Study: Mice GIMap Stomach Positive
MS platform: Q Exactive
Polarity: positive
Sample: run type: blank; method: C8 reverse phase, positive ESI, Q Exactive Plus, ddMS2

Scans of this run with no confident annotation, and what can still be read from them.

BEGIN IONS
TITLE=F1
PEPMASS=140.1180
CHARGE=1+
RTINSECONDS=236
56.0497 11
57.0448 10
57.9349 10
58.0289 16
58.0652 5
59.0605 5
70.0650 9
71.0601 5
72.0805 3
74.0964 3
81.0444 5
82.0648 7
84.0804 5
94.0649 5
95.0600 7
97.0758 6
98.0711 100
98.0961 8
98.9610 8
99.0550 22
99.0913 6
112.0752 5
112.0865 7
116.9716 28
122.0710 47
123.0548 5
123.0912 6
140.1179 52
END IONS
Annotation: The ion is C7H14N3+.

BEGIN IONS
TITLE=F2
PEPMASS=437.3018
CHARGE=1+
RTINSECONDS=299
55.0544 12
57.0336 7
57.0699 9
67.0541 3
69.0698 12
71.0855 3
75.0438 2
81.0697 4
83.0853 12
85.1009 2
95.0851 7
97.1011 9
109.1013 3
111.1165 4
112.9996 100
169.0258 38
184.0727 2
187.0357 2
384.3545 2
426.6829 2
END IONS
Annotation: Ion C22H46O6P+, likely [M+H]+ of C22H45O6P; structure open. Likely class: Glycerophospholipids. Estimated probability 0.82.
Candidates for C22H45O6P [M+H]+, with the chance of each: CCCCCCCCC=CCCCCCCCCOCC(O)COP(=O)(O)OC (in silico): 0.18; not listed: 0.82
Annotated peaks: 169.0258 C4H10O5P+; 112.9996 CH6O4P+; 97.1011 C7H13+; 95.0851 C7H11+; 83.0853 C6H11+; 69.0698 C5H9+; 57.0699 C4H9+; 57.0336 C3H5O+; 55.0544 C4H7+

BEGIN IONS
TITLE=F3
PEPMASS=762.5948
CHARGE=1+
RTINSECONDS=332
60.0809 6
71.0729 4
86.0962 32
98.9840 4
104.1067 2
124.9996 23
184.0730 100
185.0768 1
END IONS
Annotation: By mass alone: 86.0962 C5H12N+, 60.0809 C3H10N+.

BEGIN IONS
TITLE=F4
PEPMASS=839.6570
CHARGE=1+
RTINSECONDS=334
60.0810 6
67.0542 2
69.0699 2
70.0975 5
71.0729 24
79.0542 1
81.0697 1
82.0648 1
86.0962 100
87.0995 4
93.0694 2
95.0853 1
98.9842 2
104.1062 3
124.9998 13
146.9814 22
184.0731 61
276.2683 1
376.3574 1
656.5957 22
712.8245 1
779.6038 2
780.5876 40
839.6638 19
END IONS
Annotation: By mass alone: 86.0962 C5H12N+, 60.0810 C3H10N+.

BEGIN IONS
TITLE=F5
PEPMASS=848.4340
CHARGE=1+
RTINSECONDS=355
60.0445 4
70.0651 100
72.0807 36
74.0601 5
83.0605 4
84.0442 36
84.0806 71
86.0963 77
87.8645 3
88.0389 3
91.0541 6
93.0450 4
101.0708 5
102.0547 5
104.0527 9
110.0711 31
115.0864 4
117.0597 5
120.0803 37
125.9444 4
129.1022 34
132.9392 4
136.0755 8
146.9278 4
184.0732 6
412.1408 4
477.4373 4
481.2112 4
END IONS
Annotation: By mass alone: 136.0755 C8H10NO+, 129.1022 C6H13N2O+, 120.0803 C8H10N+, 110.0711 C5H8N3+, 102.0547 C4H8NO2+, 101.0708 C4H9N2O+, 91.0541 C7H7+, 86.0963 C5H12N+, 84.0806 C5H10N+, 84.0442 C4H6NO+, 72.0807 C4H10N+, 70.0651 C4H8N+. Often a marker: 120.0803 (phenylalanine immonium), 110.0711 (histidine immonium), 84.0806 (lysine or pipecolate immonium); isomers are possible.

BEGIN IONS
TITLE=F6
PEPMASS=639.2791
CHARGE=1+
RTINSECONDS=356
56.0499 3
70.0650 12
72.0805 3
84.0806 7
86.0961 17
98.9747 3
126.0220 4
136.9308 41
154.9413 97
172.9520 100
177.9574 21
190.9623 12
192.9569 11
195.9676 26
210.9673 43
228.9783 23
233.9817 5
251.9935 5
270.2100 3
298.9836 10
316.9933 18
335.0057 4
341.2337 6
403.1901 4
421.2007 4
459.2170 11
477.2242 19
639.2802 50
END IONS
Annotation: Losses from the precursor: C6H12O6 to 459.2170. By mass alone: 86.0961 C5H12N+, 84.0806 C5H10N+, 70.0650 C4H8N+. Often a marker: 86.0961 (leucine or isoleucine immonium); isomers are possible.

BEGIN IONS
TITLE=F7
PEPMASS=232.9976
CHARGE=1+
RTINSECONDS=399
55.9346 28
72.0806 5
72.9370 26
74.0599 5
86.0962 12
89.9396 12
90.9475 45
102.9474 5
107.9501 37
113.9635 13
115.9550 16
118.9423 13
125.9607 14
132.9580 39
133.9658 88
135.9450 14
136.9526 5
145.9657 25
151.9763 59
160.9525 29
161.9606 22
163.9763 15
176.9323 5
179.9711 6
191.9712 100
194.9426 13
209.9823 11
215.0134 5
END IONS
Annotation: Reads as inorganic or metal-containing ion. Estimated probability 0.80.

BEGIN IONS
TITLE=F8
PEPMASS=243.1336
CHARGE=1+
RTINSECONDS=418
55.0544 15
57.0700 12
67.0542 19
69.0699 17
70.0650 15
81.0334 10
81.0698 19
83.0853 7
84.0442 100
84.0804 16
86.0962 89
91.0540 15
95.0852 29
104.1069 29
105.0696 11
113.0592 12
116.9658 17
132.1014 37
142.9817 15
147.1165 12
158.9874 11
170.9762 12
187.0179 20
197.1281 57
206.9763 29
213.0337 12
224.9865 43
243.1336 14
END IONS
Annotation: Ion C11H19N2O4+, likely [M+H]+ of C11H18N2O4; structure open. Estimated probability 0.82.
Candidates for C11H18N2O4 [M+H]+, with the chance of each: Pyroglutamylleucine, CC(C)CC(NC(=O)C1CCC(=O)N1)C(=O)O: 0.07; CC(C)CC1NC(=O)C(CCC(=O)O)NC1=O: 0.04; not listed: 0.89
Annotated peaks: 243.1336 C11H19N2O4+ precursor; 197.1281 C10H17N2O2+; 132.1014 C6H14NO2+; 113.0592 C6H9O2+; 105.0696 C8H9+; 104.1069 C5H14NO+; 95.0852 C7H11+; 91.0540 C7H7+; 86.0962 C5H12N+; 84.0804 C5H10N+; 84.0442 C4H6NO+; 83.0853 C6H11+; 81.0698 C6H9+; 81.0334 C5H5O+; 70.0650 C4H8N+; 69.0699 C5H9+; 67.0542 C5H7+; 57.0700 C4H9+; 55.0544 C4H7+
